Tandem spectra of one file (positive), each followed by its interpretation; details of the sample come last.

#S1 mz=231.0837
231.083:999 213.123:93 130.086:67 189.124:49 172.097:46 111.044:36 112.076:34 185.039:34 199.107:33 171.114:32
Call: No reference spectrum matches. Formula: undetermined. By mass alone: 112.076 C6H10NO+. Retention 62 s.

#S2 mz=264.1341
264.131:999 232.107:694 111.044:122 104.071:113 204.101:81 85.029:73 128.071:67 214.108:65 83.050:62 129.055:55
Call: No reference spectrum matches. Formula: undetermined. Mass differences fit CH4O to 232.107. By mass alone: 129.055 C6H9O3+, 128.071 C6H10NO2+, 111.044 C6H7O2+, 104.071 C4H10NO2+. Retention 64 s.

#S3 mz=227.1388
227.138:999[C11H19N2O3+ (precursor)] 167.118:96[C9H15N2O+ (loss of C2H4O2)] 209.129:86[C11H17N2O2+ (loss of H2O)] 124.076:77[C7H10NO+ (loss of C4H9NO2)] 185.128:71[C9H17N2O2+ (loss of C2H2O)] 209.095:71 167.081:56[C8H11N2O2+ (loss of C3H8O)] 195.112:56 181.097:47[C9H13N2O2+ (loss of C2H6O)] 84.081:43[C5H10N+ (loss of C6H9NO3)]
Call: Likely formula C11H18N2O3 ([M+H]+, ion C11H19N2O3+). Retention 64 s.

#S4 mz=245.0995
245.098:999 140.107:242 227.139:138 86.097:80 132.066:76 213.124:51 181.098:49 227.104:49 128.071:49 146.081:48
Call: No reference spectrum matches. Formula: undetermined. By mass alone: 140.107 C8H14NO+, 128.071 C6H10NO2+. Retention 66 s.

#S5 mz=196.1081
136.087:999[C7H10N3+ (loss of C2H4O2)] 164.082:404[C8H10N3O+ (loss of CH4O)] 196.109:203[C9H14N3O2+ (precursor)] 113.964:102 87.045:90[C4H7O2+ (loss of C5H7N3)] 178.084:84 178.121:55 150.091:45
Call: Likely formula C9H13N3O2 ([M+H]+, ion C9H14N3O2+). Retention 66 s.
Possible structures for C9H13N3O2 [M+H]+ (probability): N-(4,6-dimethylpyrimidin-2-yl)-2-methoxyacetamide, COCC(=O)Nc1nc(C)cc(C)n1, p=0.10; something else, p=0.90

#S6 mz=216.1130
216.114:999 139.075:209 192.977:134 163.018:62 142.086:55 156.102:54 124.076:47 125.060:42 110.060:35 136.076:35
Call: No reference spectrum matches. Formula: undetermined. By mass alone: 139.075 C8H11O2+, 136.076 C8H10NO+, 124.076 C7H10NO+, 110.060 C6H8NO+. Possible markers: 136.076 (tyrosine immonium). Retention 67 s.

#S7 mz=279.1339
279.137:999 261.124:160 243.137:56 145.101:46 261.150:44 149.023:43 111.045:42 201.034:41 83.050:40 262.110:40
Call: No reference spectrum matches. Formula: undetermined. Mass differences fit H2O to 261.124. Retention 71 s.

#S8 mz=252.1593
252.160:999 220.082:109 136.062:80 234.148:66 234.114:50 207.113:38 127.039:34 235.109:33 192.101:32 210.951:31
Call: Tentative composition C14H22NO3+. Retention 71 s.

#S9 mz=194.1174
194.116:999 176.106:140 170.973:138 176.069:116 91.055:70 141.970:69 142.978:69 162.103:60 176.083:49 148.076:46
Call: Likely formula C11H15NO2 ([M+H]+, ion C11H16NO2+). Retention 74 s.

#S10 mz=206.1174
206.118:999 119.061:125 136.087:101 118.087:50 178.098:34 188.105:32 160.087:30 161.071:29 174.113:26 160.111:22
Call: Tentative composition C12H16NO2+. Retention 75 s.

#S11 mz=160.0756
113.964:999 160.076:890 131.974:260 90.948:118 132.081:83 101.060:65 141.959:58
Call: Tentative composition C10H10NO+. This ion alone may not settle the call. Some main peaks are unassigned, so the spectrum may be mixed. Retention 75 s.

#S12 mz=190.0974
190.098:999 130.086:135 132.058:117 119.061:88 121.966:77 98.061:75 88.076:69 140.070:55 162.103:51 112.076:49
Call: Tentative composition C10H12N3O+. Retention 76 s.

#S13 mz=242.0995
242.100:999[C9H17NNaO5+ (precursor)] 201.073:132[C7H14NaO5+ (loss of C2H3N)] 224.165:88 224.129:80 224.092:68 197.128:66 182.081:62[C9H12NO3+ (loss of H5NaO2)] 138.091:57[C8H12NO+ (loss of CH5NaO4)] 210.124:54 225.123:51
Call: Tentative composition C9H17NNaO5+. This ion alone may not settle the call. Retention 77 s.

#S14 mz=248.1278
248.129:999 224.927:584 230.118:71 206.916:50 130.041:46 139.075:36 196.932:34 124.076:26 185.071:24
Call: Tentative composition C14H18NO3+. Retention 79 s.

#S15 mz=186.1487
114.092:999[C6H12NO+ (loss of C4H8O)] 186.148:471[C10H20NO2+ (precursor)] 126.128:213[C8H16N+ (loss of C2H4O2)] 126.055:131 168.102:71 144.066:68 98.060:48[C5H8NO+ (loss of C5H12O)] 126.092:45[C7H12NO+ (loss of C3H8O)] 84.045:43[C4H6NO+ (loss of C6H14O)]
Call: Likely formula C10H19NO2 ([M+H]+, ion C10H20NO2+). Retention 80 s.

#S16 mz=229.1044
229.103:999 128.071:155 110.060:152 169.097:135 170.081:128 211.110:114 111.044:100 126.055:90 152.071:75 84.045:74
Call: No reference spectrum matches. Formula: undetermined. By mass alone: 170.081 C8H12NO3+, 169.097 C8H13N2O2+, 152.071 C8H10NO2+, 110.060 C6H8NO+. Retention 80 s.

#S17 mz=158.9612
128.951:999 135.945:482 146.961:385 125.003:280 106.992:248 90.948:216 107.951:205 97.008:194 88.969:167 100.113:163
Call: Reads as inorganic or metal-containing ion. Retention 81 s.

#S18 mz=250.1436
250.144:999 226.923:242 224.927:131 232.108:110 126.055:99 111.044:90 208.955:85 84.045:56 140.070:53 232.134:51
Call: Tentative composition C14H20NO3+. Retention 85 s.

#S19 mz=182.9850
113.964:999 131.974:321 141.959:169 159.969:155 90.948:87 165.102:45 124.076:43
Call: Probably not a sample metabolite as such: iron adduct ion, FeC5H7N2O2+. This scan alone may not settle the call. Retention 89 s.

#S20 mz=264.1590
264.160:999[C15H22NO3+ (precursor)] 232.107:282 204.101:118[C12H14NO2+ (loss of C3H8O)] 126.055:107[C6H8NO2+ (loss of C9H14O)] 84.045:69[C4H6NO+ (loss of C11H16O2)] 128.071:63[C6H10NO2+ (loss of C9H12O)] 246.115:60 111.044:59[C6H7O2+ (loss of C9H15NO)] 214.108:59 246.151:41
Call: Tentative composition C15H22NO3+. Retention 90 s.

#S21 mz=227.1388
227.139:999[C11H19N2O3+ (precursor)] 209.131:107 130.087:83[C6H12NO2+ (loss of C5H7NO)] 167.082:79[C8H11N2O2+ (loss of C3H8O)] 209.092:77 195.112:72[C10H15N2O2+ (loss of CH4O)] 182.117:70[C10H16NO2+ (loss of CH3NO)] 126.055:68[C6H8NO2+ (loss of C5H11NO)] 121.101:67 167.070:66[C9H11O3+ (loss of C2H8N2)]
Call: Tentative composition C11H19N2O3+. Retention 102 s.

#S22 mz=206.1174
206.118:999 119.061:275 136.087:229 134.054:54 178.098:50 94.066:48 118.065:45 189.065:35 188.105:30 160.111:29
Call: Tentative composition C12H16NO2+. Retention 103 s.

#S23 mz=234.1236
190.098:999[C10H12N3O+ (loss of C2H4O)] 142.086:205[C7H12NO2+ (loss of C5H4N2)] 202.108:194 140.034:180 98.060:126[C5H8NO+ (loss of C7H8N2O)] 128.071:114[C6H10NO2+ (loss of C6H6N2)] 125.060:98[C7H9O2+ (loss of C5H7N3)] 184.097:97 140.071:96[C7H10NO2+ (loss of C5H6N2)] 160.097:95
Call: Tentative composition C12H16N3O2+. Retention 104 s.

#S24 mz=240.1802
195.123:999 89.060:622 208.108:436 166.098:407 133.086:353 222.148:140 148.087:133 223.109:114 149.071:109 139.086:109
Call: Tentative composition C10H26NO5+. Retention 105 s.

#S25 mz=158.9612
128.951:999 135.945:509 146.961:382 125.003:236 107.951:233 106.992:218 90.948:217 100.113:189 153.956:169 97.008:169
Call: Reads as inorganic or metal-containing ion. Retention 106 s.

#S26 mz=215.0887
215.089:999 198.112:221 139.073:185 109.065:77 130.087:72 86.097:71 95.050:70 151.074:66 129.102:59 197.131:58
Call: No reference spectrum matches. Formula: undetermined. Mass differences fit CH2O2 + H2O to 151.074. Retention 109 s.

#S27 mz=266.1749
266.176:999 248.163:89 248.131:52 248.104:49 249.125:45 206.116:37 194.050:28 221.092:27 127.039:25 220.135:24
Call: The ion is C15H24NO3+. Retention 109 s.

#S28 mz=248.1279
248.129:999[C14H18NO3+ (precursor)] 224.927:173 130.041:141[C9H6O+•] 230.116:57 230.096:28 156.102:28[C8H14NO2+ (loss of C6H4O)] 124.076:27[C7H10NO+ (loss of C7H8O2)] 83.050:27[C5H7O+ (loss of C9H11NO2)] 195.101:26[C11H15O3+ (loss of C3H3N)] 155.071:26[C8H11O3+ (loss of C6H7N)]
Call: Tentative composition C14H18NO3+. Retention 113 s.

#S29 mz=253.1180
253.119:999[C12H17N2O4+ (precursor)] 235.110:369 193.099:148 136.076:132[C8H10NO+ (loss of C4H7NO3)] 221.092:126[C11H13N2O3+ (loss of CH4O)] 208.095:96 235.144:96 147.080:87[C10H11O+ (loss of C2H6N2O3)] 119.086:84[C9H11+ (loss of C3H6N2O4)] 190.087:80[C11H12NO2+ (loss of CH5NO2)]
Call: Tentative composition C12H17N2O4+. Retention 114 s.

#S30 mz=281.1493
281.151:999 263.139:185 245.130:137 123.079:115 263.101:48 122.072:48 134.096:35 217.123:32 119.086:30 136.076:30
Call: Tentative composition C14H21N2O4+. Retention 114 s.

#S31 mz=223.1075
223.109:999[C11H15N2O3+ (precursor)] 205.098:361[C11H13N2O2+ (loss of H2O)] 120.081:212[C8H10N+ (loss of C3H5NO3)] 178.086:77[C10H12NO2+ (loss of CH3NO)] 164.070:66[C9H10NO2+ (loss of C2H5NO)] 191.081:61[C10H11N2O2+ (loss of CH4O)] 163.087:54[C9H11N2O+ (loss of C2H4O2)] 177.104:53 181.098:51[C9H13N2O2+ (loss of C2H2O)] 135.081:50
Call: Likely formula C11H14N2O3 ([M+H]+, ion C11H15N2O3+). Retention 115 s.

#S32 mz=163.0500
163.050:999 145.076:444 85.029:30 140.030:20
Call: Likely formula C8H6N2O2 ([M+H]+, ion C8H7N2O2+). Retention 115 s.

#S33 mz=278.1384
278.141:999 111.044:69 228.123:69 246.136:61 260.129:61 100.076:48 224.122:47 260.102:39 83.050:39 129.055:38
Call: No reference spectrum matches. Formula: undetermined. Mass differences fit H2O to 260.129. By mass alone: 129.055 C6H9O3+, 111.044 C6H7O2+, 100.076 C5H10NO+. Retention 117 s.

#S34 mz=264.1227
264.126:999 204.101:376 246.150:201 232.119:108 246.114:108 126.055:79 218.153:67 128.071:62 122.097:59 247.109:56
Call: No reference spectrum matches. Formula: undetermined. Mass differences fit C2H4O2 to 204.101. By mass alone: 128.071 C6H10NO2+, 126.055 C6H8NO2+, 122.097 C8H12N+. Retention 120 s.

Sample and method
Source given for the study: environmental samples
Instrument: Q Exactive
Preparation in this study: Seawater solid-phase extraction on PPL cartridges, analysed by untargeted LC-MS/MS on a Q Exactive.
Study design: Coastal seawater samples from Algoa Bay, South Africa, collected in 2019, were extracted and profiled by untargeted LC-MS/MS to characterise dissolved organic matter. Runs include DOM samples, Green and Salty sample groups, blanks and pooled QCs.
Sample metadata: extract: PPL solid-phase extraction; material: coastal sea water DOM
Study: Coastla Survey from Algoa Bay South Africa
